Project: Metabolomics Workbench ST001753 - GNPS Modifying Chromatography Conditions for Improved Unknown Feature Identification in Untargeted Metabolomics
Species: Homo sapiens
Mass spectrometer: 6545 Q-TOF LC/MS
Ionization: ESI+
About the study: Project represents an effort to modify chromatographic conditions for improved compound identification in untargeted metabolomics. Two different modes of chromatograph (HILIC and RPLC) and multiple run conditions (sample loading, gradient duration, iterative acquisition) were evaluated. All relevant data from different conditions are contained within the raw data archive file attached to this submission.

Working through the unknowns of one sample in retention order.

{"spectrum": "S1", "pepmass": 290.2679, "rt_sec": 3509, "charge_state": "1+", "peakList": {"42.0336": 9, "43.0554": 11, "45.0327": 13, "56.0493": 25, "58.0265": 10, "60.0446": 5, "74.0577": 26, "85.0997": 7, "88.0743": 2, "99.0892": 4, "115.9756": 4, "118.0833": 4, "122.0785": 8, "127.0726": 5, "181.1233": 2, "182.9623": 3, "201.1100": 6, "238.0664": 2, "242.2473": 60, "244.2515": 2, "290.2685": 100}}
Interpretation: Likely formula C16H35NO3 ([M+H]+, ion C16H36NO3+). A better scan would help confirm this.
Annotated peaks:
42.0336 C2H4N+
45.0327 C2H5O+
56.0493 C3H6N+
60.0446 C2H6NO+
242.2473 C15H32NO+ loss of CH4O2
290.2685 precursor
Chance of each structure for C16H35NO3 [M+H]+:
0.40 N,N-bis(2-hydroxyethyl)dodecan-1-amine oxide, CCCCCCCCCCCC[N+]([O-])(CCO)CCO
0.60 none of these

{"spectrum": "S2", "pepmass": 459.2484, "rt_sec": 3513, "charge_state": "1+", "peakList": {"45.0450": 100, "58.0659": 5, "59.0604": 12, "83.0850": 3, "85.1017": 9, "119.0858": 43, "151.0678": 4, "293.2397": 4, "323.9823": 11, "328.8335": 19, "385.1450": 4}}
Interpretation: Candidate ion formulas, none certain: C25H35N2O6+ (63% of fragment height). By mass alone: 119.0858 C9H11+, 85.1017 C6H13+, 59.0604 C2H7N2+, 58.0659 C3H8N+.

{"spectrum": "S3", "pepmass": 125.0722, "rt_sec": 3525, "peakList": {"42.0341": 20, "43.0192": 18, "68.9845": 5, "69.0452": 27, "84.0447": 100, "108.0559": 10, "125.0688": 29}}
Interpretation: By mass alone: 84.0447 C4H6NO+, 69.0452 C3H5N2+, 42.0341 C2H4N+. Often a marker: 84.0447 (glutamate or glutamine fragment); isomers are possible.

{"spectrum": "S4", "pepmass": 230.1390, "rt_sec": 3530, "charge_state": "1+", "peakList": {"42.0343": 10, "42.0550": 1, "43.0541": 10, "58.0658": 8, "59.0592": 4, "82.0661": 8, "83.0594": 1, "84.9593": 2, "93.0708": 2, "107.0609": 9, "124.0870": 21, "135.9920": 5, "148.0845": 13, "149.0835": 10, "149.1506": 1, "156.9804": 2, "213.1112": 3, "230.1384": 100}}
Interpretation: Composition C12H16N5+; not identified further. A better scan would help confirm this.
Annotated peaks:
42.0343 C2H4N+
43.0541 C3H7+
58.0658 C3H8N+
107.0609 C6H7N2+
124.0870 C6H10N3+
230.1384 precursor

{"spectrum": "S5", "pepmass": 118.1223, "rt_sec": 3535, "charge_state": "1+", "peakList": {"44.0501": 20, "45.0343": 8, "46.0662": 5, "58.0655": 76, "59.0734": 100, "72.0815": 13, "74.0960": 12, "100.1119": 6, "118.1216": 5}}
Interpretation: Likely N,N-Diethylethanolamine, CCN(CC)CCO (C6H15NO, [M+H]+).
Annotated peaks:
44.0501 C2H6N+ loss of C4H10O
45.0343 C2H5O+ loss of C4H11N
58.0655 C3H8N+ loss of C3H8O
72.0815 C4H10N+ loss of C2H6O
74.0960 C4H12N+ loss of C2H4O
100.1119 C6H14N+ loss of H2O
118.1216 precursor
Chance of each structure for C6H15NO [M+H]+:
0.80 N,N-Diethylethanolamine, CCN(CC)CCO
0.20 none of these

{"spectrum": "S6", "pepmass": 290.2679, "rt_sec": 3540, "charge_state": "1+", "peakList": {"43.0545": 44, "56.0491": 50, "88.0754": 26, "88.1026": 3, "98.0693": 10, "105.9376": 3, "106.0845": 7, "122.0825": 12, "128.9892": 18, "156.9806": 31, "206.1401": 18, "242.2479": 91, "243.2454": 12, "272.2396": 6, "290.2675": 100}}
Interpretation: Likely formula C16H35NO3 ([M+H]+, ion C16H36NO3+).
Annotated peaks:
43.0545 C3H7+
56.0491 C3H6N+
88.0754 C4H10NO+
242.2479 C15H32NO+ loss of CH4O2
290.2675 precursor

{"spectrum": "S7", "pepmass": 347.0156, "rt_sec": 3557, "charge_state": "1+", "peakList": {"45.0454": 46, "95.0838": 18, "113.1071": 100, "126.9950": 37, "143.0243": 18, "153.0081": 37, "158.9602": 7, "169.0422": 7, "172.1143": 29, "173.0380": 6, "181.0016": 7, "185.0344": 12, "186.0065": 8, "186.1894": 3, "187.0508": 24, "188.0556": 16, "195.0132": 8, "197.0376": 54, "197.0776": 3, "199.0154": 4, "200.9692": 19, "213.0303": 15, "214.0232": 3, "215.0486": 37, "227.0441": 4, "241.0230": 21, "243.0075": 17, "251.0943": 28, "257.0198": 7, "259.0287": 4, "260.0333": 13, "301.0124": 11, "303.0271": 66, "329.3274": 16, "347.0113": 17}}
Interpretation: Mass differences fit CO2 to 303.0271. By mass alone: 113.1071 C6H13N2+.

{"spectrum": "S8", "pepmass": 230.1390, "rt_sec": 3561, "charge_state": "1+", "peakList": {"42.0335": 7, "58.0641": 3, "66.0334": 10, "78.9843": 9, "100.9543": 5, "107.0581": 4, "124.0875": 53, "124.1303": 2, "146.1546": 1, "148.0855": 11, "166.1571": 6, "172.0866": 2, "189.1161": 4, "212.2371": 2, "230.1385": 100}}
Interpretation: Composition C12H16N5+; not identified further. Likely class: Diazines. A better scan would help confirm this.
Annotated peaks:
42.0335 C2H4N+
58.0641 C3H8N+
66.0334 C4H4N+
124.0875 C6H10N3+
230.1385 precursor

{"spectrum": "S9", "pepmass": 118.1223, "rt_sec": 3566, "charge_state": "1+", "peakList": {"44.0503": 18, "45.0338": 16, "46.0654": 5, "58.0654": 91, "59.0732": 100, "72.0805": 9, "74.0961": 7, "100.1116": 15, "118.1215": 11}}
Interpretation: Likely N,N-Diethylethanolamine, CCN(CC)CCO (C6H15NO, [M+H]+).
Annotated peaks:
44.0503 C2H6N+ loss of C4H10O
45.0338 C2H5O+ loss of C4H11N
46.0654 C2H8N+ loss of C4H8O
58.0654 C3H8N+ loss of C3H8O
72.0805 C4H10N+ loss of C2H6O
74.0961 C4H12N+ loss of C2H4O
100.1116 C6H14N+ loss of H2O
118.1215 precursor
Chance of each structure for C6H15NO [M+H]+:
0.80 N,N-Diethylethanolamine, CCN(CC)CCO
0.20 none of these

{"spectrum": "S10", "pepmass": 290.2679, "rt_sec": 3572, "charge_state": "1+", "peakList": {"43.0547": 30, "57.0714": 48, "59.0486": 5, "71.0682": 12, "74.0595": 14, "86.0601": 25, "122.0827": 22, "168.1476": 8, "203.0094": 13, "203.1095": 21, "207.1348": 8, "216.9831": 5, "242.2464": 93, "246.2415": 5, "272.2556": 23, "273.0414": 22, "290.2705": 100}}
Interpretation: Likely formula C16H35NO3 ([M+H]+, ion C16H36NO3+).
Annotated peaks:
43.0547 C3H7+
59.0486 C3H7O+
74.0595 C3H8NO+
86.0601 C4H8NO+
242.2464 C15H32NO+ loss of CH4O2
246.2415 C14H32NO2+ loss of C2H4O
290.2705 precursor
Chance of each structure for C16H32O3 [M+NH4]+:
0.13 hydroxyhexadecanoate, CCCCCCCCCCCCCCC(O)C(=O)O
0.87 none of these

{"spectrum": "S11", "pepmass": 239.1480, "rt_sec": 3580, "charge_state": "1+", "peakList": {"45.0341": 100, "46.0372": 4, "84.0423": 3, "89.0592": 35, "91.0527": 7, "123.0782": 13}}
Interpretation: [M+H]+ of C10H22O6; best candidate, uncertain: pentaethylene glycol, OCCOCCOCCOCCOCCO.
Annotated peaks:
45.0341 C2H5O+
89.0592 C4H9O2+
Chance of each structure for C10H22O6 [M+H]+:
0.50 pentaethylene glycol, OCCOCCOCCOCCOCCO
0.50 none of these

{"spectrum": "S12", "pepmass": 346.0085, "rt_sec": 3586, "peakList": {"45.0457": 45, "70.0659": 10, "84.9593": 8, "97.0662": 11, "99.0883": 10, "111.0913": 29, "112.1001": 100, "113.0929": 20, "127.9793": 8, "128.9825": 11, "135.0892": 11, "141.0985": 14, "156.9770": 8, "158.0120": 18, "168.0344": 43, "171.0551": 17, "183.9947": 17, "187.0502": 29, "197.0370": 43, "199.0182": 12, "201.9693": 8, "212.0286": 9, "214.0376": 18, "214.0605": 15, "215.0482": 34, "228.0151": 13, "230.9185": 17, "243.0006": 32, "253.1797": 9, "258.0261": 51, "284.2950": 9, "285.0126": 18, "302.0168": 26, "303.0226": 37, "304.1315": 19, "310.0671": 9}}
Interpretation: By mass alone: 111.0913 C6H11N2+, 70.0659 C4H8N+.

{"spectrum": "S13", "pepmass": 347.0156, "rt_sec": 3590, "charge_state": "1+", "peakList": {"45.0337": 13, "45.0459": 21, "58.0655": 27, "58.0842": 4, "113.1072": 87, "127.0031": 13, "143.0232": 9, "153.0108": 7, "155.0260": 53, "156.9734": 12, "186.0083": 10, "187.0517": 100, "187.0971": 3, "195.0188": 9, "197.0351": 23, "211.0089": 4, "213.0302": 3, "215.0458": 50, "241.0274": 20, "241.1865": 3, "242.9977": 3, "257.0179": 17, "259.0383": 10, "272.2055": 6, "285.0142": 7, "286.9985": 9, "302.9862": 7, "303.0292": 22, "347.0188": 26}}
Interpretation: Ion formula probably C12H7ClF3N4O3+. A better scan would help confirm this.

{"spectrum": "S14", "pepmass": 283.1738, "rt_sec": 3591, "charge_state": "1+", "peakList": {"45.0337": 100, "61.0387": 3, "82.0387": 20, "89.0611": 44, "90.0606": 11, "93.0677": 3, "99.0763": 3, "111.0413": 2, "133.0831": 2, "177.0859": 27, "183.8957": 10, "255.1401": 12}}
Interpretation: Ion formula probably C12H27O7+. The call may need more than this one scan.

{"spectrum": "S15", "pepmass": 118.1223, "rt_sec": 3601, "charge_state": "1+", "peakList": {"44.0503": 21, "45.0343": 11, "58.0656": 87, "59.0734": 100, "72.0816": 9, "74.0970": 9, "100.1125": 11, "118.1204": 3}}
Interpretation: Likely N,N-Diethylethanolamine, CCN(CC)CCO (C6H15NO, [M+H]+).
Annotated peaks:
44.0503 C2H6N+ loss of C4H10O
45.0343 C2H5O+ loss of C4H11N
58.0656 C3H8N+ loss of C3H8O
72.0816 C4H10N+ loss of C2H6O
74.0970 C4H12N+ loss of C2H4O
100.1125 C6H14N+ loss of H2O
Chance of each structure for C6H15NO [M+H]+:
0.80 N,N-Diethylethanolamine, CCN(CC)CCO
0.20 none of these

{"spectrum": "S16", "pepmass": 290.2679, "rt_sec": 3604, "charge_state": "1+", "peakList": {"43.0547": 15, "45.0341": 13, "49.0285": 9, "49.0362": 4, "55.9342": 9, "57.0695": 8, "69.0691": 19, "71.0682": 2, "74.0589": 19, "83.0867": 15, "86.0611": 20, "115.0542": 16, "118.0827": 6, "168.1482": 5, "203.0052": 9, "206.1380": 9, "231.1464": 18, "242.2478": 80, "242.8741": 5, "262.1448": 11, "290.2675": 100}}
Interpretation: Likely formula C16H35NO3 ([M+H]+, ion C16H36NO3+).
Annotated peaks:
43.0547 C3H7+
45.0341 C2H5O+
49.0285 CH5O2+
57.0695 C4H9+
69.0691 C5H9+
242.2478 C15H32NO+ loss of CH4O2
290.2675 precursor
Chance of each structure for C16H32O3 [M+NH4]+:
0.13 hydroxyhexadecanoate, CCCCCCCCCCCCCCC(O)C(=O)O
0.03 3-Hydroxyhexadecanoic acid, CCCCCCCCCCCCCC(O)CC(=O)O
0.84 none of these
